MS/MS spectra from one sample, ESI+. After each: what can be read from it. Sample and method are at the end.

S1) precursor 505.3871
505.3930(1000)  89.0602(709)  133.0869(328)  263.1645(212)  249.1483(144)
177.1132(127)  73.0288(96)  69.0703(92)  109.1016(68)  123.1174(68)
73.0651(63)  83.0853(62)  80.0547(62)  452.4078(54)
Fragments with one fitting formula: 123.1174 C9H15+, 109.1016 C8H13+, 89.0602 C4H9O2+, 83.0853 C6H11+, 73.0651 C4H9O+, 73.0288 C3H5O2+, 69.0703 C5H9+. Commonly read as 89.0602 (polyethylene glycol unit), though other structures fit. Eluted at 765 s.

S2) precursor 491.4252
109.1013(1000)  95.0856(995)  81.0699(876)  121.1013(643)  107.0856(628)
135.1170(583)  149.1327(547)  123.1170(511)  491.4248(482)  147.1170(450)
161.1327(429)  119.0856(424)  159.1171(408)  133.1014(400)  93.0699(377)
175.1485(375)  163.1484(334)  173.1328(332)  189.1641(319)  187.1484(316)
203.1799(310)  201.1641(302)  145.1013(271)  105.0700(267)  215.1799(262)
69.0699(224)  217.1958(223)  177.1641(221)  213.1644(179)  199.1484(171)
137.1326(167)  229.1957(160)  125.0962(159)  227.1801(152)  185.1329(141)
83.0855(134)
Tentative formulas, best first: C35H55O+ (score 0.89, explains 100%). Under C35H55O+: peaks explained: 229.1957 C17H25+, 227.1801 C17H23+, 217.1958 C16H25+, 215.1799 C16H23+, 213.1644 C16H21+, 203.1799 C15H23+, 201.1641 C15H21+, 199.1484 C15H19+, 189.1641 C14H21+, 187.1484 C14H19+, 185.1329 C14H17+, 177.1641 C13H21+, 175.1485 C13H19+, 173.1328 C13H17+, 163.1484 C12H19+, 161.1327 C12H17+, 159.1171 C12H15+, 149.1327 C11H17+, 147.1170 C11H15+, 145.1013 C11H13+, 137.1326 C10H17+, 135.1170 C10H15+, 133.1014 C10H13+, 125.0962 C8H13O+, 123.1170 C9H15+, 121.1013 C9H13+, 119.0856 C9H11+, 109.1013 C8H13+, 107.0856 C8H11+, 105.0700 C8H9+, 95.0856 C7H11+, 93.0699 C7H9+, 83.0855 C6H11+, 81.0699 C6H9+, 69.0699 C5H9+. Eluted at 767 s.

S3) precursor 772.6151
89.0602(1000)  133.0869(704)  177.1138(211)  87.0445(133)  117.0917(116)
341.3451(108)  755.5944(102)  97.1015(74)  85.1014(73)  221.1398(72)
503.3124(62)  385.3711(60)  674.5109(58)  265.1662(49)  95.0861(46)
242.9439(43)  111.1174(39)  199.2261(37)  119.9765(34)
Ion C40H86NO12+, likely [M+NH4]+ of C40H82O12; structure open. Class: Organooxygen compounds. A better scan would help confirm this. Eluted at 772 s.
Ranked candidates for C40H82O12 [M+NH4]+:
- CCCCCCCCCCCCCCCCCCOCCOCCOCCOCCOCCOCCOCCOCCOCCOCCOCCO: 0.46
- none of these: 0.54
Fragment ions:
- m/z 85.1014 C6H13+
- m/z 87.0445 C4H7O2+
- m/z 89.0602 C4H9O2+
- m/z 95.0861 C7H11+
- m/z 97.1015 C7H13+
- m/z 117.0917 C6H13O2+
- m/z 133.0869 C6H13O3+

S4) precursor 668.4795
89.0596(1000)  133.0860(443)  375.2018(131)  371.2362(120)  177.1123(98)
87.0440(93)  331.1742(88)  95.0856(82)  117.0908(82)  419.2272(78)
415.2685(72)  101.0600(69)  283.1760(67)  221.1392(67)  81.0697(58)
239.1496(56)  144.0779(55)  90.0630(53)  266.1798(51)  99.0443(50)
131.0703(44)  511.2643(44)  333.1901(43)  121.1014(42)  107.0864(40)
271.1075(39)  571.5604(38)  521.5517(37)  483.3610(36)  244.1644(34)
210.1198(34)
Fragments with one fitting formula: 133.0860 C6H13O3+, 117.0908 C6H13O2+, 101.0600 C5H9O2+, 95.0856 C7H11+, 89.0596 C4H9O2+, 87.0440 C4H7O2+, 81.0697 C6H9+. Commonly read as 133.0860 (polyethylene glycol unit), 89.0596 (polyethylene glycol unit), though other structures fit. Eluted at 772 s.

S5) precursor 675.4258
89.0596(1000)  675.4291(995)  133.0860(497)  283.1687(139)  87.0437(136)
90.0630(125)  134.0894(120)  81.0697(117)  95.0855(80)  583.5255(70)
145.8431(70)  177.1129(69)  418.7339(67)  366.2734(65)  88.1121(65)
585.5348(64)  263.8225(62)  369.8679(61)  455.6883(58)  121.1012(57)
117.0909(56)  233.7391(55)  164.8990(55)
Fragments with one fitting formula: 133.0860 C6H13O3+, 121.1012 C9H13+, 117.0909 C6H13O2+, 95.0855 C7H11+, 89.0596 C4H9O2+, 88.1121 C5H14N+, 87.0437 C4H7O2+, 81.0697 C6H9+. Commonly read as 133.0860 (polyethylene glycol unit), 89.0596 (polyethylene glycol unit), though other structures fit. Eluted at 774 s.

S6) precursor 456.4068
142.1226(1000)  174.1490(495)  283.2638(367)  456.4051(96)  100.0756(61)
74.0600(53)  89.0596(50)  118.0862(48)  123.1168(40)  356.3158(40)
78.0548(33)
Ion formula probably C27H54NO4+. Eluted at 776 s.
Fragment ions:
- m/z 74.0600 C3H8NO+
- m/z 100.0756 C5H10NO+
- m/z 118.0862 C5H12NO2+
- m/z 123.1168 C9H15+
- m/z 142.1226 C8H16NO+
- m/z 174.1490 C9H20NO2+
- m/z 283.2638 C18H35O2+
- m/z 356.3158 C21H42NO3+
- m/z 456.4051 precursor

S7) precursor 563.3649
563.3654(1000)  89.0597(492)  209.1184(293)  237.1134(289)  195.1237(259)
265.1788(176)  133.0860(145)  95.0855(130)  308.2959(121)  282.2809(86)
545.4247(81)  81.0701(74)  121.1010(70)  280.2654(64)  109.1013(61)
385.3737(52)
Fragments with one fitting formula: 133.0860 C6H13O3+, 121.1010 C9H13+, 109.1013 C8H13+, 95.0855 C7H11+, 89.0597 C4H9O2+, 81.0701 C6H9+. Commonly read as 133.0860 (polyethylene glycol unit), 89.0597 (polyethylene glycol unit), though other structures fit. Eluted at 776 s.

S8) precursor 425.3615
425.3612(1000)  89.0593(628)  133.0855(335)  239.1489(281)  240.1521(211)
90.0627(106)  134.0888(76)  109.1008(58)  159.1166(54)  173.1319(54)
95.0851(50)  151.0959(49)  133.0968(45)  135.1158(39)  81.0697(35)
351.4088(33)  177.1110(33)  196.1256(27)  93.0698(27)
[M+Na]+ of C24H50O4; a weak lead is 2-[2-(2-octadecoxyethoxy)ethoxy]ethanol, CCCCCCCCCCCCCCCCCCOCCOCCOCCO or something close to it. Class: Organooxygen compounds. This ion alone may not settle the call. Eluted at 781 s.
Fragment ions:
- m/z 81.0697 C6H9+
- m/z 93.0698 C7H9+
- m/z 95.0851 C7H11+
- m/z 109.1008 C8H13+
- m/z 151.0959 C6H15O4+
- m/z 425.3612 precursor

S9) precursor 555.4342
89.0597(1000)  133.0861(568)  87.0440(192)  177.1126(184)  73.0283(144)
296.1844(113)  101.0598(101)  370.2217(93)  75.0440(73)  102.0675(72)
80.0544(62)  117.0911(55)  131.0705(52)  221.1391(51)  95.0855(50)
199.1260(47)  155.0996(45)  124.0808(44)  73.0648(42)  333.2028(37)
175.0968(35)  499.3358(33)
Fragments with one fitting formula: 133.0861 C6H13O3+, 131.0705 C6H11O3+, 117.0911 C6H13O2+, 101.0598 C5H9O2+, 95.0855 C7H11+, 89.0597 C4H9O2+, 87.0440 C4H7O2+, 75.0440 C3H7O2+, 73.0283 C3H5O2+. Commonly read as 133.0861 (polyethylene glycol unit), 89.0597 (polyethylene glycol unit), though other structures fit. Eluted at 790 s.

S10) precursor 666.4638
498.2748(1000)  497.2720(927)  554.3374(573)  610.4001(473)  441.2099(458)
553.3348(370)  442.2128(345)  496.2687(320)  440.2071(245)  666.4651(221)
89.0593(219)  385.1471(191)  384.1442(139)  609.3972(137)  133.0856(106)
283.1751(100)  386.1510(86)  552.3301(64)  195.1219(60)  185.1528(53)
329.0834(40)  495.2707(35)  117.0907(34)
Precursor loses C4H8 to 610.4001. Fragments with one fitting formula: 89.0593 C4H9O2+. Commonly read as 89.0593 (polyethylene glycol unit), though other structures fit. Eluted at 790 s.

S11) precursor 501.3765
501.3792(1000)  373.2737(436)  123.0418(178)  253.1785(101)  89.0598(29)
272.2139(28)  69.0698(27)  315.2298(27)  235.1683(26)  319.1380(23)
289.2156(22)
Ion formula probably C26H54NaO7+. This ion alone may not settle the call. Eluted at 790 s.

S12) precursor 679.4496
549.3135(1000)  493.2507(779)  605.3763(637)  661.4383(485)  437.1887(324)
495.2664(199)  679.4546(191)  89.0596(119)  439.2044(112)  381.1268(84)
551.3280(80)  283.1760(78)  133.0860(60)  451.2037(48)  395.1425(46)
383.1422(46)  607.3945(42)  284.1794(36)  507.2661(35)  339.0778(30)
Precursor loses H2O to 661.4383. Fragments with one fitting formula: 133.0860 C6H13O3+, 89.0596 C4H9O2+. Tentative formulas, best first: C32H63N4O11+ (score 0.10, explains 95%). Eluted at 792 s.

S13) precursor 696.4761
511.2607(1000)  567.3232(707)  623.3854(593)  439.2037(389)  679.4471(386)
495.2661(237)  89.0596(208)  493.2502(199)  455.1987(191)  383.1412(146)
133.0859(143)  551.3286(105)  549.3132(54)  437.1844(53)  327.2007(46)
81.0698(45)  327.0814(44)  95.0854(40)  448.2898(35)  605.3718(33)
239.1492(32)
Ion formula probably C42H67NO5P+. Eluted at 800 s.
Fragment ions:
- m/z 81.0698 C6H9+
- m/z 95.0854 C7H11+
- m/z 383.1412 C22H24O4P+
- m/z 439.2037 C26H32O4P+
- m/z 455.1987 C26H32O5P+
- m/z 495.2661 C30H40O4P+
- m/z 511.2607 C30H40O5P+
- m/z 551.3286 C34H48O4P+
- m/z 567.3232 C34H48O5P+
- m/z 623.3854 C38H56O5P+ loss of C4H11N
- m/z 679.4471 C42H64O5P+ loss of NH3

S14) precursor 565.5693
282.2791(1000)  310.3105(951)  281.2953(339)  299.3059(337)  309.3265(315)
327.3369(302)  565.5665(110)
Likely N-[2-(hexadecanoylamino)ethyl]octadecanamide, CCCCCCCCCCCCCCCCCC(=O)NCCNC(=O)CCCCCCCCCCCCCCC or a close isomer (C36H72N2O2, [M+H]+). Class: Fatty Acyls. Eluted at 804 s.
Ranked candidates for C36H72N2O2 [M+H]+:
- N-[2-(hexadecanoylamino)ethyl]octadecanamide, CCCCCCCCCCCCCCCCCC(=O)NCCNC(=O)CCCCCCCCCCCCCCC: 0.73
- none of these: 0.27
Fragment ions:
- m/z 281.2953 C18H37N2+
- m/z 282.2791 C18H36NO+
- m/z 299.3059 C18H39N2O+
- m/z 309.3265 C20H41N2+
- m/z 310.3105 C20H40NO+
- m/z 327.3369 C20H43N2O+
- m/z 565.5665 precursor

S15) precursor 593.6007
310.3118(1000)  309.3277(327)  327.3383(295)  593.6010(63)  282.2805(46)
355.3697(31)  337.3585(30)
Likely CCCCCCCCCCCCCCCCCC(=O)NCCNC(=O)CCCCCCCCCCCCCCCCC or a close isomer (C38H76N2O2, [M+H]+). Eluted at 804 s.
Ranked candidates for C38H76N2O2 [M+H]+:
- CCCCCCCCCCCCCCCCCC(=O)NCCNC(=O)CCCCCCCCCCCCCCCCC: 0.74
- none of these: 0.26
Fragment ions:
- m/z 282.2805 C18H36NO+
- m/z 309.3277 C20H41N2+
- m/z 310.3118 C20H40NO+
- m/z 327.3383 C20H43N2O+
- m/z 593.6010 precursor

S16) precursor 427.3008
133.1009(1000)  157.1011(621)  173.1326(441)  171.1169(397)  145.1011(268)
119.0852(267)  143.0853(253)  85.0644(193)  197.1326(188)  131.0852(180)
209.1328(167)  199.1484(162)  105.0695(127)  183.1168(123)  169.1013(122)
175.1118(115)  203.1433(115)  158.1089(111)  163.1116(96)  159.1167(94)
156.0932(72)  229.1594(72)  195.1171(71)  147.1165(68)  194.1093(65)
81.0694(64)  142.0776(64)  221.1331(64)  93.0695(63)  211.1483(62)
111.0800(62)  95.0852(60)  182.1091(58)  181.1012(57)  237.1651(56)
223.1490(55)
Tentative formulas, best first: C31H39O+ (score 0.83, explains 100%). Under C31H39O+: peaks explained: 229.1594 C16H21O+, 223.1490 C17H19+, 221.1331 C17H17+, 211.1483 C16H19+, 209.1328 C16H17+, 203.1433 C14H19O+, 199.1484 C15H19+, 197.1326 C15H17+, 195.1171 C15H15+, 183.1168 C14H15+, 181.1012 C14H13+, 175.1118 C12H15O+, 173.1326 C13H17+, 171.1169 C13H15+, 169.1013 C13H13+, 163.1116 C11H15O+, 159.1167 C12H15+, 157.1011 C12H13+, 147.1165 C11H15+, 145.1011 C11H13+, 143.0853 C11H11+, 133.1009 C10H13+, 131.0852 C10H11+, 119.0852 C9H11+, 111.0800 C7H11O+, 105.0695 C8H9+, 95.0852 C7H11+, 93.0695 C7H9+, 85.0644 C5H9O+, 81.0694 C6H9+. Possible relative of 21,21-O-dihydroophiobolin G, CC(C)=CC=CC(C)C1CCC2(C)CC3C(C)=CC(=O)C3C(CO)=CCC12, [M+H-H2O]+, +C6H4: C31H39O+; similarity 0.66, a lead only. Eluted at 807 s.

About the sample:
Organism or sample type: Streptomyces coelicolor
Instrument: Orbitrap ID-X
Study design: Lasso peptide biosynthetic gene clusters were expressed in heterologous hosts (Burkholderia, Escherichia coli, Streptomyces coelicolor). Cultures were grown in different media and extracted with several methods, with empty-vector strains as controls.
Method: Orbitrap ID-X LC-MS/MS
Extract: butanol
Data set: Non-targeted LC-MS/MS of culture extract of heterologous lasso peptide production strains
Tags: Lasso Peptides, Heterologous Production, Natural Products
